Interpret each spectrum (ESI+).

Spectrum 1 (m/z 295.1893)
- Mz 69.0338 Int 10 (C4H5O+)
- Mz 71.0496 Int 12 (C4H7O+)
- Mz 81.0338 Int 16 (C5H5O+)
- Mz 95.0855 Int 13 (C7H11+)
- Mz 97.0650 Int 9 (C6H9O+)
- Mz 121.1013 Int 13 (C9H13+)
- Mz 124.0760 Int 13
- Mz 125.0599 Int 33 (C7H9O2+)
- Mz 125.0835 Int 12
- Mz 127.1119 Int 27 (C8H15O+)
- Mz 139.0502 Int 24
- Mz 151.0394 Int 25 (C8H7O3+)
- Mz 155.1067 Int 11 (C9H15O2+)
- Mz 163.1119 Int 15 (C11H15O+)
- Mz 181.1221 Int 11 (C11H17O2+)
- Mz 191.1067 Int 17 (C12H15O2+)
- Mz 209.1174 Int 100 (C12H17O3+ (C5H10O lost))
- Mz 278.1752 Int 14
Call: Likely formula C17H26O4 ([M+H]+, ion C17H27O4+). (p = 0.72). Retention 179 s.

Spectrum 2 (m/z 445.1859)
- Mz 70.0654 Int 6
- Mz 86.0966 Int 9
- Mz 95.0853 Int 5 (C7H11+)
- Mz 107.0861 Int 7 (C8H11+)
- Mz 123.0440 Int 100 (C7H7O2+)
- Mz 139.0396 Int 9 (C7H7O3+)
- Mz 147.0440 Int 21 (C9H7O2+)
- Mz 151.0394 Int 59 (C8H7O3+)
- Mz 153.0551 Int 10 (C8H9O3+)
- Mz 163.0390 Int 38 (C9H7O3+)
- Mz 165.0549 Int 18 (C9H9O3+)
- Mz 173.0613 Int 5
- Mz 177.0551 Int 6 (C10H9O3+)
- Mz 247.1329 Int 49 (C15H19O3+)
- Mz 275.1272 Int 61 (C16H19O4+)
- Mz 285.0763 Int 7 (C16H13O5+)
- Mz 293.1388 Int 56 (C16H21O5+)
- Mz 303.0856 Int 42 (C16H15O6+)
Call: Likely formula C24H28O8 ([M+H]+, ion C24H29O8+). Likely class: Flavonoids. (p = 0.70). Retention 180 s.

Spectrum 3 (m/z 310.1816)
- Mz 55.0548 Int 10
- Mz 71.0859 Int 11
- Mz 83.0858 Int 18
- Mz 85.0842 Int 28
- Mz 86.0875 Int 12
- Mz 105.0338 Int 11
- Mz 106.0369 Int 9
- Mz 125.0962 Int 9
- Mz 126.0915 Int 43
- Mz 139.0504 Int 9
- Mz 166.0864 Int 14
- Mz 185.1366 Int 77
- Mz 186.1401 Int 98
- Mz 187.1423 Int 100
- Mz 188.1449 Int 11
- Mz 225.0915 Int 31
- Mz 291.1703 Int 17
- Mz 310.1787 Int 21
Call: Small ions: 126.0915 C7H12NO+, 125.0962 C8H13O+, 83.0858 C6H11+, 71.0859 C5H11+, 55.0548 C4H7+. Formula: undetermined. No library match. Retention 186 s.

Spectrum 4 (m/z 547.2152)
- Mz 70.0653 Int 9
- Mz 73.0287 Int 53 (C3H5O2+)
- Mz 87.0439 Int 6 (C4H7O2+)
- Mz 89.0598 Int 100 (C4H9O2+)
- Mz 97.0651 Int 7 (C6H9O+)
- Mz 121.0651 Int 5 (C8H9O+)
- Mz 133.0863 Int 54 (C6H13O3+)
- Mz 167.0711 Int 11 (C9H11O3+)
- Mz 205.0484 Int 8
- Mz 229.0921 Int 12 (C7H17O8+)
- Mz 247.1031 Int 9
- Mz 285.1183 Int 66 (C10H21O9+)
- Mz 286.1244 Int 7
- Mz 547.2131 Int 33 (precursor)
Call: Best ion formula, uncertain: C26H36NaO11+. (p = 0.53). Retention 187 s.

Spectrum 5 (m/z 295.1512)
- Mz 69.0338 Int 7 (C4H5O+)
- Mz 71.0494 Int 10 (C4H7O+)
- Mz 95.0857 Int 9 (C7H11+)
- Mz 107.0495 Int 8 (C7H7O+)
- Mz 121.1014 Int 8 (C9H13+)
- Mz 125.0598 Int 23 (C7H9O2+)
- Mz 127.1119 Int 19 (C8H15O+)
- Mz 133.0649 Int 8 (C9H9O+)
- Mz 139.0502 Int 8
- Mz 151.0757 Int 7 (C9H11O2+)
- Mz 155.1066 Int 7 (C9H15O2+)
- Mz 163.0752 Int 11
- Mz 163.1117 Int 9 (C11H15O+)
- Mz 181.1222 Int 7 (C11H17O2+)
- Mz 191.1064 Int 14 (C12H15O2+)
- Mz 209.1175 Int 67 (C12H17O3+ (C2H7NaO2 lost))
- Mz 251.1620 Int 13 (C13H24NaO3+ (CO2 lost))
- Mz 295.1517 Int 100 (precursor)
Call: Best ion formula, uncertain: C14H24NaO5+. Another ion of the same compound would help confirm this. (p = 0.87). Retention 188 s.

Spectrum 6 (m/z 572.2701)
- Mz 107.0492 Int 4
- Mz 131.0494 Int 5 (C9H7O+)
- Mz 137.0600 Int 3
- Mz 151.0758 Int 5 (C9H11O2+)
- Mz 161.0600 Int 5 (C10H9O2+)
- Mz 163.0756 Int 19 (C10H11O2+)
- Mz 167.0705 Int 100 (C9H11O3+)
- Mz 168.0735 Int 4
- Mz 177.0912 Int 4 (C11H13O2+)
- Mz 179.0706 Int 4 (C10H11O3+)
- Mz 181.0500 Int 7 (C9H9O4+)
- Mz 181.0857 Int 9 (C10H13O3+)
- Mz 187.0757 Int 4
- Mz 193.0862 Int 26 (C11H13O3+)
- Mz 233.1172 Int 6 (C14H17O3+)
- Mz 355.1548 Int 12
- Mz 387.1815 Int 5
- Mz 405.1917 Int 14 (C22H29O7+)
Call: [M+NH4]+ of C27H38O12; a weak lead is Ssioriside, COc1cc(CC(CO)C(COC2OCC(O)C(O)C2O)Cc2cc(OC)c(O)c(OC)c2)cc(OC)c1O or something close to it. Likely class: Lignan glycosides. (p = 0.69). Retention 189 s.
Chance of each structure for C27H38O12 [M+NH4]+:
  0.69 Ssioriside, COc1cc(CC(CO)C(COC2OCC(O)C(O)C2O)Cc2cc(OC)c(O)c(OC)c2)cc(OC)c1O
  0.31 none of these

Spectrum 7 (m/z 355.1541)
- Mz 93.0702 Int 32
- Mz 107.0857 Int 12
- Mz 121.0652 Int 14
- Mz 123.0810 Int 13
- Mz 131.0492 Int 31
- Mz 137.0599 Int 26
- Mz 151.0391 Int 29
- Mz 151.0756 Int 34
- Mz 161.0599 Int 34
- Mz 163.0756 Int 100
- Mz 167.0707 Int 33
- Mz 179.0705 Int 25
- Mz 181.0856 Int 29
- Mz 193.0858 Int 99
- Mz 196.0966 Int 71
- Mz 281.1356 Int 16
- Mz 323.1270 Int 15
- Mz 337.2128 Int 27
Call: Small ions: 123.0810 C8H11O+, 121.0652 C8H9O+, 107.0857 C8H11+, 93.0702 C7H9+. Formula: undetermined. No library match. Retention 189 s.

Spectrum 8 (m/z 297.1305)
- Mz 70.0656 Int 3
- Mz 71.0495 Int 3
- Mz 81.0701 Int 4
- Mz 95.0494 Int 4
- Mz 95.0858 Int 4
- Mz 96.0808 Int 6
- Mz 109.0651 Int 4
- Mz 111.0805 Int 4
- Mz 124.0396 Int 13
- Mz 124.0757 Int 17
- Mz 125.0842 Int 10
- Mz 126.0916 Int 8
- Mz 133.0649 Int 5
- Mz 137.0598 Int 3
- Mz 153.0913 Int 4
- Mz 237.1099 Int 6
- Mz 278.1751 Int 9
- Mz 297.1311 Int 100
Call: Neutral losses: C2H4O2 to 237.1099. Small ions: 126.0916 C7H12NO+, 124.0757 C7H10NO+, 124.0396 C6H6NO2+, 111.0805 C7H11O+, 109.0651 C7H9O+, 96.0808 C6H10N+, 95.0858 C7H11+, 95.0494 C6H7O+, 81.0701 C6H9+, 71.0495 C4H7O+, 70.0656 C4H8N+. Formula: undetermined. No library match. Retention 192 s.

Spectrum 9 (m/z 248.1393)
- Mz 71.0859 Int 3 (C5H11+)
- Mz 81.0701 Int 2 (C6H9+)
- Mz 109.0651 Int 2 (C7H9O+)
- Mz 111.0806 Int 2 (C7H11O+)
- Mz 123.0805 Int 3 (C8H11O+)
- Mz 135.0804 Int 3 (C9H11O+)
- Mz 149.0587 Int 5 (C7H7N3O+•)
- Mz 150.0664 Int 27 (C7H8N3O+ (C6H10O lost))
- Mz 159.0809 Int 3 (C11H11O+ (C2H7N3O lost))
- Mz 161.0964 Int 2 (C11H13O+ (C2H5N3O lost))
- Mz 163.1118 Int 2 (C11H15O+ (C2H3N3O lost))
- Mz 187.0756 Int 2 (C12H11O2+ (CH7N3 lost))
- Mz 189.0912 Int 3 (C12H13O2+ (CH5N3 lost))
- Mz 189.1276 Int 6
- Mz 191.1065 Int 4 (C12H15O2+ (CH3N3 lost))
- Mz 230.1536 Int 2
- Mz 231.1378 Int 4 (C13H17N3O+•)
- Mz 248.1398 Int 100 (precursor)
Call: [M+H]+ of C13H17N3O2; probably 3,N4-4-Oxo-(2E)-nonenal-cytosine, CCCCCC(=O)Cc1cnc2cc[nH]c(=O)n12 or a near isomer. (p = 0.80). Retention 193 s.
Chance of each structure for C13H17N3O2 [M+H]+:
  0.50 3,N4-4-Oxo-(2E)-nonenal-cytosine, CCCCCC(=O)Cc1cnc2cc[nH]c(=O)n12
  0.05 N-(2-oxo-1,3-dihydrobenzimidazol-5-yl)hexanamide, CCCCCC(=O)Nc1ccc2[nH]c(=O)[nH]c2c1
  0.45 none of these

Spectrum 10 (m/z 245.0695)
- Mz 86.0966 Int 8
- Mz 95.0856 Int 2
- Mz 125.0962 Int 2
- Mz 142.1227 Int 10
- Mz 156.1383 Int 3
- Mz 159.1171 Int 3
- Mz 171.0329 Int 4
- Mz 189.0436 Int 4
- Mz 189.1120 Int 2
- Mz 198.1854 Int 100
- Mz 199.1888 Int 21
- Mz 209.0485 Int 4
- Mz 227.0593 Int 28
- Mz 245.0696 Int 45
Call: Likely metal adduct ion. This scan alone may not settle the call. (p = 0.90). Retention 195 s.

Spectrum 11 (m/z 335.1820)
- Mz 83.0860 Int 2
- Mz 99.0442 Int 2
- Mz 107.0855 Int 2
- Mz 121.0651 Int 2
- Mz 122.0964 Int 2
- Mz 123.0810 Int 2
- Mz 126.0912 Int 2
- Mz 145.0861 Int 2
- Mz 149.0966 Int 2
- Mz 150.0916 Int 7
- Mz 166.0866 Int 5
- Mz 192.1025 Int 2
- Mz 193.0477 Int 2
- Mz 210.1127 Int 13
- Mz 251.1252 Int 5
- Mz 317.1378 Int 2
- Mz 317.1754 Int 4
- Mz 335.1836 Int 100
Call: Likely formula C17H28O5 ([M+Na]+, ion C17H28NaO5+). Retention 197 s.

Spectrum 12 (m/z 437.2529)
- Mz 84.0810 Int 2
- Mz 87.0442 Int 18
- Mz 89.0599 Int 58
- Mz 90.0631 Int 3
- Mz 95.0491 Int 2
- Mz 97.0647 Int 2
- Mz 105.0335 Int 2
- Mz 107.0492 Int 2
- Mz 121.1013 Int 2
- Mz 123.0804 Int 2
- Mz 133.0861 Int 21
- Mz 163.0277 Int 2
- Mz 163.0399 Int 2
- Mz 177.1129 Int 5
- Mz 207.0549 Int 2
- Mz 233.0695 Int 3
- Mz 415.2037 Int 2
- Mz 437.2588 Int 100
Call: Small ions: 133.0861 C6H13O3+, 89.0599 C4H9O2+, 87.0442 C4H7O2+. Formula: undetermined. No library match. Retention 199 s.

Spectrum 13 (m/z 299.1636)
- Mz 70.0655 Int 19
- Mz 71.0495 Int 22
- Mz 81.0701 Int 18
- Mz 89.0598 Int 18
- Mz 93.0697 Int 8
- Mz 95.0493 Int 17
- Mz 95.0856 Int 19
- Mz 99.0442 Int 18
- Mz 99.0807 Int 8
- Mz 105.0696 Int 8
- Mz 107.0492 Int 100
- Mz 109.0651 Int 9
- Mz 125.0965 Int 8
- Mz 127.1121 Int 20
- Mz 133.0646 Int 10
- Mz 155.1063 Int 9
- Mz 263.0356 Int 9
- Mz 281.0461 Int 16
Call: Small ions: 127.1121 C8H15O+, 125.0965 C8H13O+, 109.0651 C7H9O+, 107.0492 C7H7O+, 105.0696 C8H9+, 99.0807 C6H11O+, 99.0442 C5H7O2+, 95.0856 C7H11+, 95.0493 C6H7O+, 93.0697 C7H9+, 89.0598 C4H9O2+, 81.0701 C6H9+, 71.0495 C4H7O+, 70.0655 C4H8N+. Formula: undetermined. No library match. Retention 200 s.

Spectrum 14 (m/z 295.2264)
- Mz 71.0495 Int 58 (C4H7O+)
- Mz 71.0859 Int 48 (C5H11+)
- Mz 93.0699 Int 41 (C7H9+)
- Mz 95.0857 Int 45 (C7H11+)
- Mz 99.0441 Int 87 (C5H7O2+)
- Mz 99.0805 Int 52 (C6H11O+)
- Mz 107.0857 Int 44 (C8H11+)
- Mz 109.0649 Int 44 (C7H9O+)
- Mz 126.0551 Int 73
- Mz 133.1013 Int 57 (C10H13+)
- Mz 149.1326 Int 45 (C11H17+)
- Mz 173.1329 Int 63
- Mz 197.0120 Int 100
- Mz 201.1644 Int 42 (C15H21+ (C3H10O3 lost))
- Mz 215.0232 Int 39
- Mz 259.2066 Int 35 (C18H27O+ (2 H2O lost))
- Mz 267.0542 Int 41
- Mz 278.1759 Int 35
Call: Likely formula C18H30O3 ([M+H]+, ion C18H31O3+). (p = 0.86). Retention 202 s.

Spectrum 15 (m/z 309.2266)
- Mz 59.0496 Int 63 (C3H7O+)
- Mz 73.0287 Int 11 (C3H5O2+)
- Mz 81.0700 Int 15 (C6H9+)
- Mz 89.0597 Int 16 (C4H9O2+)
- Mz 93.0700 Int 20 (C7H9+)
- Mz 95.0492 Int 21 (C6H7O+)
- Mz 95.0857 Int 11 (C7H11+)
- Mz 105.0336 Int 100 (C7H5O+)
- Mz 107.0855 Int 13 (C8H11+)
- Mz 109.0650 Int 16 (C7H9O+)
- Mz 117.0911 Int 13 (C6H13O2+)
- Mz 121.1016 Int 13 (C9H13+)
- Mz 123.0805 Int 15 (C8H11O+)
- Mz 125.0961 Int 17 (C8H13O+)
- Mz 138.0914 Int 22
- Mz 149.0597 Int 17
- Mz 197.0122 Int 21
- Mz 291.1955 Int 20
Call: [M+H]+ of C15H32O6, probably PPG (5), CC(O)COC(C)COC(C)COC(C)COC(C)CO. This scan alone may not settle the call. (p = 0.75). Retention 205 s.
Chance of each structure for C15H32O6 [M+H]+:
  0.75 PPG (5), CC(O)COC(C)COC(C)COC(C)COC(C)CO
  0.25 none of these

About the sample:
Organism: Homo sapiens
Mass spectrometer: Q Exactive
Study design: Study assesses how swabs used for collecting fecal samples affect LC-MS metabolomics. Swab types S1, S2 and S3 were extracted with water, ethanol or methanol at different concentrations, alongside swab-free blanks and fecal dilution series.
Extract: 50% methanol
Method: C18 RP-UHPLC Q Exactive positive
Swab type: S2
Material: feces
Title: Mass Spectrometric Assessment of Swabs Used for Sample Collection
